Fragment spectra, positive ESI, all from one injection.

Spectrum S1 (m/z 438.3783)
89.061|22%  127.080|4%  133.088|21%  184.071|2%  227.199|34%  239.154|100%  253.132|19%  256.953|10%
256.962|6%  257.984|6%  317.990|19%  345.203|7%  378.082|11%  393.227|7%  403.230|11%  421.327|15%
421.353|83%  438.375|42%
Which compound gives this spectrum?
Losses from the precursor: NH3 to 421.353. Assigned ions: 421.353 C23H49O6+, 227.199 C14H27O2+. The ion is C23H52NO6+. Elutes at 1.4 min.

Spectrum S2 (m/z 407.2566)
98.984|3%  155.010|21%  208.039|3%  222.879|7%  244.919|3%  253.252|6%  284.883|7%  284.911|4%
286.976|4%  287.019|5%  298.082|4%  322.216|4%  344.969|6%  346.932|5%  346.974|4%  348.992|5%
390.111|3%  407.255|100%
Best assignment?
No confident formula. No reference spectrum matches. Elutes at 1.7 min.

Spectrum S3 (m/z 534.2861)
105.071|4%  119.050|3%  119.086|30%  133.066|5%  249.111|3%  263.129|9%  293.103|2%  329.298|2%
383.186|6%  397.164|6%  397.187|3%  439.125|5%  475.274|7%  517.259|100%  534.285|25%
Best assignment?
Losses from the precursor: NH3 to 517.259. Formula candidates: C25H45NO9P+ (93% of fragment height). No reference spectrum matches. Elutes at 1.9 min.

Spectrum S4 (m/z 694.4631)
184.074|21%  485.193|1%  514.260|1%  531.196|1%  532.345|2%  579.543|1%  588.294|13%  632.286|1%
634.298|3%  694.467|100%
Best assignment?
Ion formula probably C35H69NO10P+. Estimated probability 0.74. Elutes at 2.2 min.
Chance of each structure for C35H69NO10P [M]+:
  27% CCCCCCCCCCCC(=O)OC1C(COP(=O)(O)OCC[N+](C)(C)C)OC(OC)C1OC(=O)CCCCCCCCCCC
  73% something else

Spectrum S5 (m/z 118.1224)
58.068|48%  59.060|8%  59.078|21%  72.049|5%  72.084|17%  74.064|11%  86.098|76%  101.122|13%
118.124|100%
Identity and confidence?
Ion formula probably C6H16NO+. This spectrum alone may not be enough to confirm it. Elutes at 2.4 min.

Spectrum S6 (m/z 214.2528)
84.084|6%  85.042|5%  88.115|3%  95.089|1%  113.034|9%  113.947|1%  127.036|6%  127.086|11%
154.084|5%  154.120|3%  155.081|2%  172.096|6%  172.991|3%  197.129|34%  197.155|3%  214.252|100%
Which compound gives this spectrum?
Ion formula probably C14H32N+. This spectrum alone may not be enough to confirm it. Elutes at 2.4 min.

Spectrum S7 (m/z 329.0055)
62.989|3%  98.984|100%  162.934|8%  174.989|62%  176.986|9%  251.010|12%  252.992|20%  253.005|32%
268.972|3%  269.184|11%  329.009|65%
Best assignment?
Formula candidates: C9H12N2NaO6P2+ (89% of fragment height). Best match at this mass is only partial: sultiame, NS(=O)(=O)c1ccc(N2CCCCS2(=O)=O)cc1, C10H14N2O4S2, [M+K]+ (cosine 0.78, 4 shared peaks). Elutes at 2.7 min.

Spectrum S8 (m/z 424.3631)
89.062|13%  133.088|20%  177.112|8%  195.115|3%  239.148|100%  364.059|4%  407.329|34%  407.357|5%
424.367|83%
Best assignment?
[M+NH4]+ of C22H46O6; probably Laureth-5, CCCCCCCCCCCCOCCOCCOCCOCCOCCO or a near isomer. Estimated probability 0.89. Elutes at 2.7 min.
Chance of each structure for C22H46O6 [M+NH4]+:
  36% Laureth-5, CCCCCCCCCCCCOCCOCCOCCOCCOCCO
  4% CCCCCCCCCCC(C)OCCOCCOCCOCCOCCO
  60% something else

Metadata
Material: lipid standards
Method: positive mode
Run type: standard
Data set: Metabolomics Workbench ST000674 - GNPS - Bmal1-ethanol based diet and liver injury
